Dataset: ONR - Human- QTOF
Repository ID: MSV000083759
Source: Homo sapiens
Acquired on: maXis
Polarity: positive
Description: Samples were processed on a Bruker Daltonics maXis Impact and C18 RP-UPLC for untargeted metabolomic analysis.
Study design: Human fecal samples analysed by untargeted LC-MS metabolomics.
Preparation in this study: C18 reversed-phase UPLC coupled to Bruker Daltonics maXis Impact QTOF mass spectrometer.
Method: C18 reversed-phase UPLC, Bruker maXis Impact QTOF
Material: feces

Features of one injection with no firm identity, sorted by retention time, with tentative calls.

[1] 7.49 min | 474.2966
120.9672	6
145.9977	7	C2H6NNaO3P+
176.9921	43	C3H7NaO5P+
195.0030	7	C3H9NaO6P+
219.0032	6	C5H9NaO6P+
413.2436	6	C20H39NaO5P+ (loss of C2H7NO)
431.2542	100	C20H41NaO6P+ (loss of C2H5N)
432.2557	24
433.2617	7
474.2961	7	C22H46NNaO6P+ precursor
Annotation: A weak lead: LPE O-17:1, C22H46NO6P, [M+Na]+. Estimated probability 0.84.

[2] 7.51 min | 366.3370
81.0708	7	C6H9+
95.0860	11	C7H11+
109.1020	6	C8H13+
123.1166	3
135.1168	3
257.1414	3
275.1531	5
307.2630	100	C20H35O2+ (loss of C3H9N)
308.2660	14
366.3363	14	C23H44NO2+ precursor
Annotation: Ion C23H44NO2+, likely [M]+ of C23H44NO2; structure open. Estimated probability 0.89.

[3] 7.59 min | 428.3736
83.0869	1
95.0868	2
309.2791	100	C20H37O2+
310.2824	23
311.2852	3
428.3735	11	C25H50NO4+ precursor
Annotation: Tentatively CCCCCCCCC=CCCCCCCCC(=O)OCC[N+](C)(CCO)CCO or a related isomer (C25H50NO4, [M]+). Estimated probability 0.59.
Chance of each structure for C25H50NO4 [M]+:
CCCCCCCCC=CCCCCCCCC(=O)OCC[N+](C)(CCO)CCO (59%)
not listed (41%)

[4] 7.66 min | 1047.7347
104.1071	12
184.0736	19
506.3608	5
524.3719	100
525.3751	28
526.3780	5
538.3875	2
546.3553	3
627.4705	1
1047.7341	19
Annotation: Composition C52H109N2O14P2+; not identified further. Much of the strong signal is not assigned to this ion.

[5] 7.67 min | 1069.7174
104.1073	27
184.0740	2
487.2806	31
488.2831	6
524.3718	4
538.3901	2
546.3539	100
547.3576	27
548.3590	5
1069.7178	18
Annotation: Composition C52H108N2NaO14P2+; not identified further. Much of the strong signal is not assigned to this ion.

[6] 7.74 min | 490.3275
120.9664	5
145.9985	5	C2H6NNaO3P+
176.9926	9	C3H7NaO5P+
367.3194	14	C21H44NaO3+
429.2739	13	C21H43NaO5P+ (loss of C2H7NO)
445.2691	28	C21H43NaO6P+ (loss of C2H7N)
446.2726	6
447.2845	100	C21H45NaO6P+ (loss of C2H5N)
448.2881	26
490.3262	10	C23H50NNaO6P+ precursor
Annotation: Likely the lipid LPE O-18:0 (C23H50NO6P, [M+Na]+). Estimated probability 0.79.

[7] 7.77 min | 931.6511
294.3161	18	C20H40N+
295.3196	4
312.3265	13	C20H42NO+
392.2939	3
425.3029	5
448.3194	13	C23H47NO5P+
449.3231	3
466.3294	100	C23H49NO6P+
467.3325	27
468.3426	14
Annotation: Tentative composition C46H97N2O12P2+. Estimated probability 0.80.

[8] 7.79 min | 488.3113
120.9664	5
176.9924	36	C3H7NaO5P+
195.0018	5
365.3036	6	C21H42NaO3+
427.2592	8	C21H41NaO5P+ (loss of C2H7NO)
445.2691	100	C21H43NaO6P+ (loss of C2H5N)
446.2720	24
447.2812	9
461.2342	5
488.3105	8	C23H48NNaO6P+ precursor
Annotation: A weak lead: LPE O-18:1, C23H48NO6P, [M+Na]+. Estimated probability 0.70.

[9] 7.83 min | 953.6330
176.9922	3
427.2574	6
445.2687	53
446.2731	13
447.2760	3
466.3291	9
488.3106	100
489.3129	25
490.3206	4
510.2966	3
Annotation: Tentative composition C46H96N2NaO12P2+. Estimated probability 0.68.

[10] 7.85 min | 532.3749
86.0970	6	C5H12N+
104.1076	29	C5H14NO+
146.9821	10	C2H5NaO4P+
471.2852	54
472.2864	17
473.3009	100	C23H47NaO6P+ (loss of C3H9N)
474.3047	25
475.3123	5
529.3484	6
530.3577	9
Annotation: A weak lead: LPC O-18:0, C26H56NO6P, [M+Na]+. Estimated probability 0.65.

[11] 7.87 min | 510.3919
86.0969	18	C5H12N+
104.1072	93	C5H14NO+
124.9999	41	C2H6O4P+
166.0634	10	C5H13NO3P+
181.0257	20	C5H10O5P+
184.0735	100	C5H15NO4P+
240.0994	22	C8H19NO5P+
507.3268	8
508.3766	60
510.3914	32	C26H57NO6P+ precursor
Annotation: Ion C26H57NO6P+, likely [M+H]+ of C26H56NO6P; structure open. Estimated probability 0.98.

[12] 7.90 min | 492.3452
155.0099	6	C3H8O5P+
320.3318	100	C22H42N+
321.3351	26
338.3416	32	C22H44NO+
339.3467	8
355.3221	9	C22H43O3+
418.3091	9	C22H45NO4P+ (loss of C3H6O2)
474.3338	8	C25H49NO5P+ (loss of H2O)
489.3217	4
492.3439	13	C25H51NO6P+ precursor
Annotation: Likely the lipid LPE O-20:2 (C25H50NO6P, [M+H]+). Estimated probability 0.87.

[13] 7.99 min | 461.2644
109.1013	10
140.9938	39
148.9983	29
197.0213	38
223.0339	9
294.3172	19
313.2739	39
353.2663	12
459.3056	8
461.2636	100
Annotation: Ion C21H43NaO7P+, likely [M+Na]+ of C21H43O7P; structure open.

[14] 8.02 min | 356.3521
79.0539	6	C6H7+
93.0707	5	C7H9+
95.0869	12
123.1169	6	C9H15+
308.3304	14
309.3332	8
310.3091	20
320.3337	30
338.3425	100	C22H44NO+ (loss of H2O)
339.3450	17
Annotation: Ion C22H46NO2+, likely [M+H]+ of C22H45NO2; structure open. Estimated probability 0.83.

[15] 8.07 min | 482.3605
155.0118	6
197.0219	9	C5H10O6P+
308.3320	100	C21H42N+
309.3357	26
326.3411	25
327.3446	7
341.3054	16	C21H41O3+
406.3044	11
462.3354	5
480.3435	11
Annotation: A weak lead: LPE O-19:0, C24H52NO6P, [M+H]+. Estimated probability 0.57.

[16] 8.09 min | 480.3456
98.9848	3
155.0113	7	C3H8O5P+
308.3316	100	C21H42N+
309.3350	27
326.3426	24	C21H44NO+
327.3434	5
341.3052	5	C21H41O3+
406.3083	6	C21H45NO4P+ (loss of C3H6O2)
462.3347	8	C24H49NO5P+ (loss of H2O)
480.3443	9	C24H51NO6P+ precursor
Annotation: Ion C24H51NO6P+, likely [M+H]+ of C24H50NO6P; structure open. Estimated probability 0.97.
Chance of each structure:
CCCCCCCCCCCCCCC=CC(C[N+](C)(C)C)OP(=O)(O)OCC(O)CO as [M+H]+ (5%)
CCCCCCCCC=CCCCCCCCCCNCCOP(=O)(O)OCC(O)CO as [M+H]+ (in silico) (5%)
not listed (90%)

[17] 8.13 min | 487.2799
148.9975	34	C2H7NaO4P+
176.9943	6
223.0382	8
319.1092	11
339.2885	30	C19H40NaO3+
340.2942	8
375.1695	7
379.2816	11	C21H40NaO4+
441.2307	6
487.2793	100	C23H45NaO7P+ precursor
Annotation: Likely the lipid LPA 20:1 (C23H45O7P, [M+Na]+). Estimated probability 0.77.

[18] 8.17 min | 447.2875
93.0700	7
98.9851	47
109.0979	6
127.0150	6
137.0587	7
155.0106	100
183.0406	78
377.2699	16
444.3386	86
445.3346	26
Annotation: Composition C23H44O6P+; not identified further. This ion alone may not settle the call.

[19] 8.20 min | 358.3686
95.0865	14	C7H11+
109.1018	8	C8H13+
119.0858	16
297.2788	96
298.2833	19
310.3469	44	C21H44N+ (loss of CH4O2)
311.3513	13
322.3473	25	C22H44N+ (loss of 2 H2O)
340.3575	100	C22H46NO+ (loss of H2O)
341.3595	21
Annotation: Ion C22H48NO2+, likely [M+H]+ of C22H47NO2; structure open. Estimated probability 0.75.

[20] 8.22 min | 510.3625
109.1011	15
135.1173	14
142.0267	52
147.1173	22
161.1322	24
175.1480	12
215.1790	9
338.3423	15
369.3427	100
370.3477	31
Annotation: Candidate ion formulas, none certain: C29H52NO4S+ (89% of fragment height). Precursor loses C2H8NO4P to 369.3427. Small ions: 161.1322 C12H17+, 147.1173 C11H15+, 135.1173 C10H15+, 109.1011 C8H13+.

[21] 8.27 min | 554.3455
104.1072	14	C5H14NO+
184.0737	100	C5H15NO4P+
369.3381	69	C23H45O3+
370.3372	16
382.3312	11	C23H44NO3+
510.2862	10
551.3604	16
551.6329	21
552.3995	34
552.6331	11
Annotation: A weak lead: PC 18:0;O, C26H52NO9P, [M+H]+. Estimated probability 0.57.

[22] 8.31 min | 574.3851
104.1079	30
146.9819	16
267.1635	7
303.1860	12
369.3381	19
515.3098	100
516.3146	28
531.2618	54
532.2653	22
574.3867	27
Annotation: Composition C28H58NNaO7P+; not identified further.

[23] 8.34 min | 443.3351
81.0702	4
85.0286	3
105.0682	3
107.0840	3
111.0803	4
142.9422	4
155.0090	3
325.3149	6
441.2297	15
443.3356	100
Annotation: Small ions: 111.0803 C7H11O+, 85.0286 C4H5O2+, 81.0702 C6H9+.

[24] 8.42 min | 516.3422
120.9664	7
142.0271	7
176.9925	38	C3H7NaO5P+
455.2896	6	C23H45NaO5P+ (loss of C2H7NO)
457.3044	6
473.2999	100	C23H47NaO6P+ (loss of C2H5N)
474.3032	28
475.3152	34	C23H49NaO6P+ (loss of C2H3N)
476.3190	7
516.3419	10	C25H52NNaO6P+ precursor
Annotation: A weak lead: LPE O-20:1, C25H52NO6P, [M+Na]+. Estimated probability 0.68.

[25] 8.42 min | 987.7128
322.3474	12	C22H44N+
323.3495	4
340.3586	9	C22H46NO+
420.3225	3
453.3350	5
476.3518	10
494.3602	100	C25H53NO6P+
495.3640	25
496.3762	16	C25H55NO6P+
497.3770	4
Annotation: Tentative composition C50H105N2O12P2+. Estimated probability 0.65.

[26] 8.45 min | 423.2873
80.9733	2
98.9849	61	H4O4P+
111.1176	2
124.9995	2
127.0145	8
155.0101	100	C3H8O5P+
156.0145	4
179.0674	2
183.0415	23	C5H12O5P+
421.2114	2
Annotation: A weak lead: LPA O-18:1, C21H43O6P, [M+H]+. Estimated probability 0.68.

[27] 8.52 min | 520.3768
155.0109	7	C3H8O5P+
348.3629	100	C24H46N+
349.3667	30
350.3690	4
366.3739	35	C24H48NO+
367.3763	8
446.3385	9
447.3394	3
502.3657	9	C27H53NO5P+ (loss of H2O)
520.3743	17	C27H55NO6P+ precursor
Annotation: Likely the lipid LPE O-22:2 (C27H54NO6P, [M+H]+). Estimated probability 0.89.

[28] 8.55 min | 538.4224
86.0969	9	C5H12N+
104.1072	100	C5H14NO+
125.0001	23	C2H6O4P+
181.0281	9
184.0736	80	C5H15NO4P+
240.1002	7	C8H19NO5P+
499.3198	14
535.3625	8
536.4081	33
538.4230	64	C28H61NO6P+ precursor
Annotation: A weak lead: LPC O-20:0, C28H60NO6P, [M+H]+. Estimated probability 0.66.

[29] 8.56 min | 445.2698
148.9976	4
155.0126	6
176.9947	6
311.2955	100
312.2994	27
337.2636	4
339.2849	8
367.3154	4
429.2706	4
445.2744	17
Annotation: Candidate ion formulas, none certain: C21H43NaO6P+ (58% of fragment height).

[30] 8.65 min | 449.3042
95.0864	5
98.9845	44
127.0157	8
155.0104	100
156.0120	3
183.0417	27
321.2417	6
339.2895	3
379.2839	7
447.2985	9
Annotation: Candidate ion formulas, none certain: C23H46O6P+ (71% of fragment height). Small ions: 95.0864 C7H11+.
